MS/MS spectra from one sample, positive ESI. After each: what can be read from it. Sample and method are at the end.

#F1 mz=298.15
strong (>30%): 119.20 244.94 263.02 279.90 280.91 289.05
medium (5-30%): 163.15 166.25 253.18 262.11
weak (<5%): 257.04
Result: Best ion formula, uncertain: C11H24NO8+. This spectrum alone may not be enough to confirm it. Retention time: 12.7 min. Energy setting: 35.

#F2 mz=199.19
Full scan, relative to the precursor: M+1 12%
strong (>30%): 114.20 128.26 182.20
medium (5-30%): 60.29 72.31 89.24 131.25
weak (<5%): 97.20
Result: Best ion formula, uncertain: C10H23N4+. This spectrum alone may not be enough to confirm it. Retention time: 13.0 min. Energy setting: 35.

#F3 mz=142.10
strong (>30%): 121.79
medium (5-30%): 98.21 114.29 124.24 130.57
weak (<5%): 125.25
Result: Best ion formula, uncertain: C6H12N3O+. This spectrum alone may not be enough to confirm it. The spectrum may be mixed. Retention time: 13.2 min. Energy setting: 35.

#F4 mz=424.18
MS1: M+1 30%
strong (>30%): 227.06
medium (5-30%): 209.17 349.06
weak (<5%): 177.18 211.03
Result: Best ion formula, uncertain: C17H30NO11+. This spectrum alone may not be enough to confirm it. Retention time: 13.3 min. Energy setting: 35.

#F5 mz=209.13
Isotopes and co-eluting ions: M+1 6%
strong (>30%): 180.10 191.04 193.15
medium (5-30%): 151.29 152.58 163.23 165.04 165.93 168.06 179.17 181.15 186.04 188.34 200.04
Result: Best ion formula, uncertain: C11H17N2O2+. This spectrum alone may not be enough to confirm it. Retention time: 13.4 min. Energy setting: 35.

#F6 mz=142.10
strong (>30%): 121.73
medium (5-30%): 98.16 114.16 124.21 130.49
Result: Best ion formula, uncertain: C6H12N3O+. This spectrum alone may not be enough to confirm it. Retention time: 13.6 min. Energy setting: 35.

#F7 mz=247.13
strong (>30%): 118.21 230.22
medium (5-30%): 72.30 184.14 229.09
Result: Best ion formula, uncertain: C10H19N2O5+. This spectrum alone may not be enough to confirm it. Retention time: 13.8 min. Energy setting: 35.

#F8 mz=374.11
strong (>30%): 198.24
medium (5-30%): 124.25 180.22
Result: Best ion formula, uncertain: C15H20NO10+. This spectrum alone may not be enough to confirm it. Retention time: 13.8 min. Energy setting: 35.

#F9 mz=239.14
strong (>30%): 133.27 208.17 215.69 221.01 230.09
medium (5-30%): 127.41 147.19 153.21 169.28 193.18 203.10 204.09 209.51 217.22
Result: Best ion formula, uncertain: C12H19N2O3+. This spectrum alone may not be enough to confirm it. Retention time: 14.2 min. Energy setting: 35.

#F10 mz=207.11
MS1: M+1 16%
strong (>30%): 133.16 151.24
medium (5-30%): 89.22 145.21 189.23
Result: Best ion formula, uncertain: C11H15N2O2+. This spectrum alone may not be enough to confirm it. Retention time: 14.5 min. Energy setting: 35.

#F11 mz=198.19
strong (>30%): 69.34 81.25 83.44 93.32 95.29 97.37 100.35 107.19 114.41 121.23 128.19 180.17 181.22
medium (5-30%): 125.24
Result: Best ion formula, uncertain: C12H24NO+. This spectrum alone may not be enough to confirm it. Retention time: 14.8 min. Energy setting: 35.

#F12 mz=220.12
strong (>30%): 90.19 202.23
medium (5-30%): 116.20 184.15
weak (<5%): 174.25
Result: Best ion formula, uncertain: C9H18NO5+. This spectrum alone may not be enough to confirm it. Retention time: 15.1 min. Energy setting: 35.

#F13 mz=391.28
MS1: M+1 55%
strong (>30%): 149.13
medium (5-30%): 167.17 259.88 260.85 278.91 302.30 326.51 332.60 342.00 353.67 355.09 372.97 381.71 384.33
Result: Best ion formula, uncertain: C24H39O4+. This spectrum alone may not be enough to confirm it. Retention time: 15.2 min. Energy setting: 35.
Structure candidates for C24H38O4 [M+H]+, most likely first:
  12-Ketolithocholic acid, CC(CCC(=O)O)C1CCC2C3CCC4CC(O)CCC4(C)C3CC(=O)C12C, p=0.16
  3beta-Hydroxy-11-oxo-5beta-cholan-24-oic Acid, CC(CCC(=O)O)C1CCC2C3CCC4CC(O)CCC4(C)C3C(=O)CC12C, p=0.07
  3alpha,7beta-Dihydroxy-5beta-chol-22-en-24-oic Acid, CC(C=CC(=O)O)C1CCC2C3C(O)CC4CC(O)CCC4(C)C3CCC12C, p=0.03
  7beta-Hydroxy-12-oxo-5beta-cholan-24-oic Acid, CC(CCC(=O)O)C1CCC2C3C(O)CC4CCCCC4(C)C3CC(=O)C12C, p=0.03
  not listed, p=0.71

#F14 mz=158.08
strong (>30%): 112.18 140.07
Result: Best ion formula, uncertain: C7H12NO3+. This spectrum alone may not be enough to confirm it. The spectrum may be mixed. Retention time: 15.4 min. Energy setting: 35.
Structure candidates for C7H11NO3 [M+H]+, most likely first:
  N-acetylproline, CC(=O)N1CCCC1C(=O)O, p=0.50
  not listed, p=0.50

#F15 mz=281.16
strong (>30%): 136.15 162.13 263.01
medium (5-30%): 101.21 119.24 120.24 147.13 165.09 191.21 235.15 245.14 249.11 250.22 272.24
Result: Best ion formula, uncertain: C12H25O7+. This spectrum alone may not be enough to confirm it. Retention time: 15.7 min. Energy setting: 35.

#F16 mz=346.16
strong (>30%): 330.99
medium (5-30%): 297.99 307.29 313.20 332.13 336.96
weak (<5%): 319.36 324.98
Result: Likely multiply charged ion. Another ion of the same compound would help confirm this. Retention time: 16.5 min. Energy setting: 35.

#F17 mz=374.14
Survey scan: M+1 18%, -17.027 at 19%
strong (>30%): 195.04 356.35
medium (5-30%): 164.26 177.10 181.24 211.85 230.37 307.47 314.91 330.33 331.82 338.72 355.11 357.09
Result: Best ion formula, uncertain: C16H24NO9+. This spectrum alone may not be enough to confirm it. Retention time: 19.4 min. Energy setting: 35.

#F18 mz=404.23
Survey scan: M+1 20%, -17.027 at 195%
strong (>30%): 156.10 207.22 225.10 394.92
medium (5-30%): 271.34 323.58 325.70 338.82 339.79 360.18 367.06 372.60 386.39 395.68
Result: Best ion formula, uncertain: C19H34NO8+. This spectrum alone may not be enough to confirm it. Retention time: 19.5 min. Energy setting: 35.

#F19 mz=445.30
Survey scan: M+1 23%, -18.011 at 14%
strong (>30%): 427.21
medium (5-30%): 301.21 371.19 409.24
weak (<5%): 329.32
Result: Best ion formula, uncertain: C27H41O5+. This spectrum alone may not be enough to confirm it. Retention time: 21.7 min. Energy setting: 35.

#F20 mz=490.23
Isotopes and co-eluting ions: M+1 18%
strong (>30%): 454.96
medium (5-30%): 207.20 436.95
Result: Best ion formula, uncertain: C22H36NO11+. This spectrum alone may not be enough to confirm it. Retention time: 22.3 min. Energy setting: 35.

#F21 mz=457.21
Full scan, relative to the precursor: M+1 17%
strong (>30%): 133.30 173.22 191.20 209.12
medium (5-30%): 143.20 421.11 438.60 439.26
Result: Best ion formula, uncertain: C22H33O10+. This spectrum alone may not be enough to confirm it. Retention time: 22.4 min. Energy setting: 35.

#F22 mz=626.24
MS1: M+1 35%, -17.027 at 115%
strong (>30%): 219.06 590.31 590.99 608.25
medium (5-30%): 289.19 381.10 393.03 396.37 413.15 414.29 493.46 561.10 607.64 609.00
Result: Best ion formula, uncertain: C29H40NO14+. This spectrum alone may not be enough to confirm it. Retention time: 22.9 min. Energy setting: 35.

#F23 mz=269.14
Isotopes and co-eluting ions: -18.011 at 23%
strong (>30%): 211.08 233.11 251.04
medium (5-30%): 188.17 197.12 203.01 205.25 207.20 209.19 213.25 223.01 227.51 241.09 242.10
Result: Best ion formula, uncertain: C14H21O5+. This spectrum alone may not be enough to confirm it. Retention time: 23.2 min. Energy setting: 35.

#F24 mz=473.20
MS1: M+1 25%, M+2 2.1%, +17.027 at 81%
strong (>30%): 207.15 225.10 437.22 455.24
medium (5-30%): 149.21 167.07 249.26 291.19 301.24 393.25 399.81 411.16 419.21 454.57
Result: Best ion formula, uncertain: C22H33O11+. This spectrum alone may not be enough to confirm it. Retention time: 23.3 min. Energy setting: 35.

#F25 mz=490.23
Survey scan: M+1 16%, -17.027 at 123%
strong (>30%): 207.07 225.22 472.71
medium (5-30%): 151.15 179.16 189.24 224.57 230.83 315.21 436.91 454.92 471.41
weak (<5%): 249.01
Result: Best ion formula, uncertain: C22H36NO11+. This spectrum alone may not be enough to confirm it. Retention time: 23.3 min. Energy setting: 35.

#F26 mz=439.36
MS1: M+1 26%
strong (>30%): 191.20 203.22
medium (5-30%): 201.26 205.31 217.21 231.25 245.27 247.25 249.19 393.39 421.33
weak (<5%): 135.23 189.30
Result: Best ion formula, uncertain: C30H47O2+. This spectrum alone may not be enough to confirm it. Retention time: 28.7 min. Energy setting: 35.

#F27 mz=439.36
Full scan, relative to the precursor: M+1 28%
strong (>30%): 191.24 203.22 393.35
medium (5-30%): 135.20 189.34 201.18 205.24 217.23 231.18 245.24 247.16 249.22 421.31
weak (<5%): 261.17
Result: Best ion formula, uncertain: C30H47O2+. This spectrum alone may not be enough to confirm it. Retention time: 29.8 min. Energy setting: 35.

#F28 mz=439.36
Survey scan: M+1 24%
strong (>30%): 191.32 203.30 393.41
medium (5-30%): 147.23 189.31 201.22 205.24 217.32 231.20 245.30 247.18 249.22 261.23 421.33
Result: Best ion formula, uncertain: C30H47O2+. This spectrum alone may not be enough to confirm it. Retention time: 30.4 min. Energy setting: 35.

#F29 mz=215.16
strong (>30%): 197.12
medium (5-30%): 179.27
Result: Best ion formula, uncertain: C12H23O3+. This spectrum alone may not be enough to confirm it. Retention time: 32.4 min. Energy setting: 35.

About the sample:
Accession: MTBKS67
